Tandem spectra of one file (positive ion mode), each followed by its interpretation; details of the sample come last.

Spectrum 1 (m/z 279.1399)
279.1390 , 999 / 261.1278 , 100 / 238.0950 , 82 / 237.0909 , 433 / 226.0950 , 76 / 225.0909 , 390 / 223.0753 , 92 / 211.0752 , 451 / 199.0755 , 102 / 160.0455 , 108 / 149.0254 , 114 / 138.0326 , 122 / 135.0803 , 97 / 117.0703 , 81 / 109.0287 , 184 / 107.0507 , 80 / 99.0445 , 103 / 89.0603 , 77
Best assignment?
Low-mass fragments fit 117.0703 C9H9+, 109.0287 C6H5O2+, 99.0445 C5H7O2+, 89.0603 C4H9O2+. Possible markers: 89.0603 (polyethylene glycol unit). Eluted at 2.4 min.

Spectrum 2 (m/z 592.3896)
592.3900 , 164 (precursor) / 548.3355 , 59 / 547.3318 , 149 (C24H51O13+ (C2H7N lost)) / 283.1752 , 27 / 221.1382 , 60 (C10H21O5+) / 178.1155 , 30 / 177.1120 , 288 / 175.0964 , 33 / 134.0893 , 57 / 133.0860 , 818 / 131.0703 , 45 (C6H11O3+) / 90.0636 , 44 / 89.0602 , 999 (C4H9O2+) / 87.0446 , 102 (C4H7O2+)
What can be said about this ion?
Ion C26H58NO13+, likely [M+NH4]+ of C26H54O13; structure open. Class: Organooxygen compounds. Eluted at 2.4 min.
Chance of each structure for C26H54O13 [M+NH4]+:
  CCOCCOCCOCCOCCOCCOCCOCCOCCOCCOCCOCCOCCO: 43%
  OCCOCCOCCOCCOCCOCCCCOCCOCCOCCOCCOCCOCCO: 5%
  something else: 52%

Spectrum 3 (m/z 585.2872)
585.2880 , 999 (precursor) / 293.1432 , 6 / 181.0494 , 15 (C9H9O4+) / 133.0861 , 9 / 89.0603 , 13 (C4H9O2+)
What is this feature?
[M+K]+ of C24H50O13; a weak lead is dodecaethylene glycol, OCCOCCOCCOCCOCCOCCOCCOCCOCCOCCOCCOCCO or something close to it. Class: Organooxygen compounds. Eluted at 2.4 min.
Chance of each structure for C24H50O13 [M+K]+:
  dodecaethylene glycol, OCCOCCOCCOCCOCCOCCOCCOCCOCCOCCOCCOCCO: 46%
  something else: 54%

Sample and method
Source: Homo sapiens
Instrument: Q Exactive
Preparation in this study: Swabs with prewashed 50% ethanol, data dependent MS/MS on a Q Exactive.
This injection: extract: 50% ethanol swab; material: skin or object surface swab
Study: MS Group 4 Person 4.1 through 4.4
